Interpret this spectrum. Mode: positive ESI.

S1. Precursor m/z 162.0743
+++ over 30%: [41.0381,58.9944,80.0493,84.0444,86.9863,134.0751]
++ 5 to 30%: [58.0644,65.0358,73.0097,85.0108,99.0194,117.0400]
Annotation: Low-mass fragments fit 84.0444 C4H6NO+, 58.0644 C3H8N+, 41.0381 C3H5+. Formula: undetermined. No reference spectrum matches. The spectrum may be mixed. tR 3.4 min.

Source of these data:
Species: Homo sapiens
Acquired on: ABI Sciex 6600 TripleTOF
Study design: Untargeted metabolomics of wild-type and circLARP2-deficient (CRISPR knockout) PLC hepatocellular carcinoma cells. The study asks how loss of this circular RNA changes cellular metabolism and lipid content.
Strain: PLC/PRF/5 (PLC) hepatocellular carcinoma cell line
Genotype: circLARP2 knockout
Material: Cultured cells
Sample: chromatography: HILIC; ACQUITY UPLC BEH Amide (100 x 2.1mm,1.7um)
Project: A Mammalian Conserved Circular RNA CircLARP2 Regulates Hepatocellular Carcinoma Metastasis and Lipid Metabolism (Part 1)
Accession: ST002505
